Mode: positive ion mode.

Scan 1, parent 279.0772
strong (>30%): 205.077 [C14H9N2+] 279.077 [precursor]
medium (5-30%): 138.129 139.006 151.025 164.966 177.059 178.064 179.062 187.025 191.000 192.007 203.061 204.071 205.017 206.083 207.033 209.013 225.042 233.074 238.965 249.991 251.088 261.070 262.073 265.024 267.001 267.995 277.132
weak (<5%): 95.089 123.038 127.048 151.053 153.046 234.971 237.985
Interpretation: Likely formula C16H10N2O3 ([M+H]+, ion C16H11N2O3+). This scan alone may not settle the call. (p = 0.75). RT 202 s.

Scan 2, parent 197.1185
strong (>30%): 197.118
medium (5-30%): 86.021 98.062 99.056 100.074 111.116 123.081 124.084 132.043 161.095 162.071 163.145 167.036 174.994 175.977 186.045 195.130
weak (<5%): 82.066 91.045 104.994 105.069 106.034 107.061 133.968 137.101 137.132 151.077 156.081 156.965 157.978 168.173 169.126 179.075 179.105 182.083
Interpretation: Best ion formula, uncertain: C11H17O3+. This spectrum alone may not be enough to confirm it. RT 209 s.

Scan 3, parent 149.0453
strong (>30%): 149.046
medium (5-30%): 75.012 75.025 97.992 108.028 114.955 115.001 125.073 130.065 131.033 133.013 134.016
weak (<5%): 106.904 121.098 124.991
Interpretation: Best ion formula, uncertain: C5H9O5+. This scan alone may not settle the call. RT 205 s.

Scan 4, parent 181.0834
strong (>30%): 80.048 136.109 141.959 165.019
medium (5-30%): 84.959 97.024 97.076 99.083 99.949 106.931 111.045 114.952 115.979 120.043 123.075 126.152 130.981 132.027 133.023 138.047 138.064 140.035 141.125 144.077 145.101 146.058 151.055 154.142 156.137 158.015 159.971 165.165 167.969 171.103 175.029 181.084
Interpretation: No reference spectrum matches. Formula: undetermined. Low-mass fragments fit 111.045 C6H7O2+. RT 208 s.

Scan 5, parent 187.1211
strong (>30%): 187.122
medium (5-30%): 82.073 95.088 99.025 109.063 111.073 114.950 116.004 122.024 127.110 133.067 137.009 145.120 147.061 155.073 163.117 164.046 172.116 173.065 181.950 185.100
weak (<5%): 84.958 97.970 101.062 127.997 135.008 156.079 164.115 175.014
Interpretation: Best ion formula, uncertain: C10H16N2Na+. Another ion of the same compound would help confirm this. RT 209 s.

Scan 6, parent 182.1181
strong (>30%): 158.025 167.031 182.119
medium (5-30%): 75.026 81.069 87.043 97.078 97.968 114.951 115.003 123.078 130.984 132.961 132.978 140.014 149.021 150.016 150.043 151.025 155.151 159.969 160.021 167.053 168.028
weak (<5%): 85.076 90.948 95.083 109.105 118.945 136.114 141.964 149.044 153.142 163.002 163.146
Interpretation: Best ion formula, uncertain: C10H16NO2+. This scan alone may not settle the call. Some main peaks are unassigned, so the spectrum may be mixed. RT 209 s.

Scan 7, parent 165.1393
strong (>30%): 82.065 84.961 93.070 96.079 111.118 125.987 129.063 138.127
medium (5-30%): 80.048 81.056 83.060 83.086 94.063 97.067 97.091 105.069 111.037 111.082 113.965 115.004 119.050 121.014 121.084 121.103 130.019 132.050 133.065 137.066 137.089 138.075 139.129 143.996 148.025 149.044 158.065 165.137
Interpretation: Best ion formula, uncertain: C10H17N2+. Some main peaks are unassigned, so the spectrum may be mixed. RT 208 s.

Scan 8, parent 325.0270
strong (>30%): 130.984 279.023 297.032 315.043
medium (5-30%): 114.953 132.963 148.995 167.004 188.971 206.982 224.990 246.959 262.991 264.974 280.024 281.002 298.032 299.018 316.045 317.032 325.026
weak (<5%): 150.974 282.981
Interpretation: Likely calcium adduct ion: CaC9H17O8S+. (p = 0.61). RT 210 s.

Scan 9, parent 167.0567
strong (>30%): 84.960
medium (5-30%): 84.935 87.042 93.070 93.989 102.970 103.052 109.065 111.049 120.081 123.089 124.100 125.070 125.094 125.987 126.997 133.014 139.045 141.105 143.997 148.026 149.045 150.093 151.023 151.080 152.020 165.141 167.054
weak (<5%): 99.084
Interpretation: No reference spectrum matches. Formula: undetermined. Low-mass fragments fit 93.070 C7H9+. RT 204 s.

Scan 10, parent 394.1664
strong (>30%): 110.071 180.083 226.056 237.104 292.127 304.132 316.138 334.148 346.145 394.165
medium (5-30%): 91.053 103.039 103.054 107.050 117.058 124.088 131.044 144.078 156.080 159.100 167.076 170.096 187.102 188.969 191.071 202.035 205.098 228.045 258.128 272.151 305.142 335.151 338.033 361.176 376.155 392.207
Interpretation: Best ion formula, uncertain: C23H24NO5+. This scan alone may not settle the call. RT 198 s.

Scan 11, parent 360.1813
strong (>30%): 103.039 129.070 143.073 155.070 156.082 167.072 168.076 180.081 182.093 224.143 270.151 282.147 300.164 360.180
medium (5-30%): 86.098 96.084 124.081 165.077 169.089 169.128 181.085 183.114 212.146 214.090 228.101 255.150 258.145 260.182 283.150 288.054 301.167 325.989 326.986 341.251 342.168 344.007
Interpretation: Best ion formula, uncertain: C20H26NO5+. RT 198 s.

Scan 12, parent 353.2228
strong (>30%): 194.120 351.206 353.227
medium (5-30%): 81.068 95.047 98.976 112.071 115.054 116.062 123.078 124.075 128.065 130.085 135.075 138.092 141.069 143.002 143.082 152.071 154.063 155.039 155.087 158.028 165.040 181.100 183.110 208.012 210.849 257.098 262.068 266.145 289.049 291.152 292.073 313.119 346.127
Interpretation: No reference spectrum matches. Formula: undetermined. Low-mass fragments fit 138.092 C8H12NO+, 115.054 C9H7+. RT 201 s.

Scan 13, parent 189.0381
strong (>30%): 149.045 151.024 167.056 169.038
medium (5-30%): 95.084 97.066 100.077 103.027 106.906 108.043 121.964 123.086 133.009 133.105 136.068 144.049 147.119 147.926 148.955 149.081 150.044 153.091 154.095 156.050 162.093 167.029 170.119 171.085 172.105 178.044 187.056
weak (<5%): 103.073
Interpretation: Reads as siloxane background ion. This scan alone may not settle the call. (p = 0.93). RT 199 s.

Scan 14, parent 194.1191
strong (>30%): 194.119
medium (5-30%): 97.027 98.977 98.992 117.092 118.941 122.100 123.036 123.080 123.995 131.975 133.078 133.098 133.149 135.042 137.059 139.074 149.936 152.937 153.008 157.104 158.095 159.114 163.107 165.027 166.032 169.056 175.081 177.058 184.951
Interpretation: Best ion formula, uncertain: C11H16NO2+. This scan alone may not settle the call. RT 204 s.

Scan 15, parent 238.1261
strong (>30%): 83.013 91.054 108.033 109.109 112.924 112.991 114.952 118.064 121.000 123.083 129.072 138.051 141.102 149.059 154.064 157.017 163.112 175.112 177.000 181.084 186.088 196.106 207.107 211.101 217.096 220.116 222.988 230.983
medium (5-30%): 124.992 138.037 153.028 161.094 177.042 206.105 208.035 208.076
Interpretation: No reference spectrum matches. Formula: undetermined. Precursor loses H2O to 220.116. Low-mass fragments fit 163.112 C11H15O+, 91.054 C7H7+. Possible markers: 91.054 (benzyl or tropylium). RT 208 s.

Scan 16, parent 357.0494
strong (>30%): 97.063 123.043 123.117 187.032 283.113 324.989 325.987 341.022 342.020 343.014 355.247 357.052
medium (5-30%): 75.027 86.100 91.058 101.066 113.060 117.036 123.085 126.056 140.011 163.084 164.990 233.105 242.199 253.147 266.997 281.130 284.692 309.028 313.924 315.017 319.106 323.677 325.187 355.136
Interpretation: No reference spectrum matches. Formula: undetermined. Low-mass fragments fit 126.056 C6H8NO2+, 123.117 C9H15+. RT 205 s.

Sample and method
Organism: Eggerthella lenta
Acquired on: maXis
Preparation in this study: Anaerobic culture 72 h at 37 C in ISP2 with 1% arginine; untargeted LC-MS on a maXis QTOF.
Sample: time: 72 h; strain: CC75D52; medium: ISP2 with 1% arginine; method: maXis; setting: anaerobic, 37 C
Title: UCSF E lenta cultures of 30 isolates
Repository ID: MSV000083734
